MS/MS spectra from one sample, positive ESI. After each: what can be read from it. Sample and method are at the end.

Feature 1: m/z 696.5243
696.5273 371 C36H74NO11+ (precursor)
680.5097 47
679.4938 83 C36H71O11+ loss of NH3
311.2853 73
310.2808 189
309.2793 999 C20H37O2+
133.0834 32
89.0591 30
Identity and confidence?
Tentatively CCCCCCCCC=CCCCCCCCC(=O)OCCOCCOCCOCCOCCOCCOCCOCCOCCO or a related isomer (C36H70O11, [M+NH4]+). Estimated probability 0.66. tR 477 s.
Chance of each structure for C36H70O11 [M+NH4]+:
- CCCCCCCCC=CCCCCCCCC(=O)OCCOCCOCCOCCOCCOCCOCCOCCOCCO, p=66%
- something else, p=34%

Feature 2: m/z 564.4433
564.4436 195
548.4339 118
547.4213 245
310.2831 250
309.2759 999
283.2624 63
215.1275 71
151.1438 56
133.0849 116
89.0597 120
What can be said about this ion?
Small ions: 89.0597 C4H9O2+. Formula: undetermined. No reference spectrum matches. tR 481 s.

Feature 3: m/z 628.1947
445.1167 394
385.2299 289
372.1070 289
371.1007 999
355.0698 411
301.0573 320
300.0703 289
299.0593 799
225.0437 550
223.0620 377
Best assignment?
Formula: undetermined. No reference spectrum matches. tR 509 s.

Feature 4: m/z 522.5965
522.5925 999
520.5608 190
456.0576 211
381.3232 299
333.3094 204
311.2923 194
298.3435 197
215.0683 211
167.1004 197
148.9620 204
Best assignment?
Tentative composition C36H76N+. Much of the strong signal is not assigned to this ion. tR 494 s.

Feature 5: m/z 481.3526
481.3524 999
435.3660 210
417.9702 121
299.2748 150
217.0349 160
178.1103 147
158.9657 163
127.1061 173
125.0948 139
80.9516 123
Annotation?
Tentative composition C26H50NaO6+. Another ion of the same compound would help confirm this. tR 484 s.

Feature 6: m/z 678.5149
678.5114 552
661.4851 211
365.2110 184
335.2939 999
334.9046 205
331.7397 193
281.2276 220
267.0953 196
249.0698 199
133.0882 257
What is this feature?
Tentative composition C34H73NNaO10+. Another ion of the same compound would help confirm this. tR 490 s.

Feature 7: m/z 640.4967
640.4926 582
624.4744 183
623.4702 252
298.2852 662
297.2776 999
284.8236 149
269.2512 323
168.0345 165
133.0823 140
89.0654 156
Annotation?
Tentative composition C33H70NO10+. This scan alone may not settle the call. tR 489 s.

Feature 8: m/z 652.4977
652.4979 690 C34H70NO10+ (precursor)
637.4734 30
635.4697 132 C34H67O10+ loss of NH3
310.2809 279
309.8103 35
309.2777 999 C20H37O2+
133.0840 63
What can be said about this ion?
Tentatively CCCCCCCCC=CCCCCCCCC(=O)OCCOCCOCCOCCOCCOCCOCCOCCO or a related isomer (C34H66O10, [M+NH4]+). Estimated probability 0.57. tR 479 s.
Chance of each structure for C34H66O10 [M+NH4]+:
- CCCCCCCCC=CCCCCCCCC(=O)OCCOCCOCCOCCOCCOCCOCCOCCO, p=57%
- something else, p=43%

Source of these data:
Species: Homo sapiens
Acquired on: maXis
Time: week 1.5
Clinical group: healthy
Method: C18 positive ESI, maXis Q-TOF
Material: skin swab, Face
Treatment: no beauty products
Dataset: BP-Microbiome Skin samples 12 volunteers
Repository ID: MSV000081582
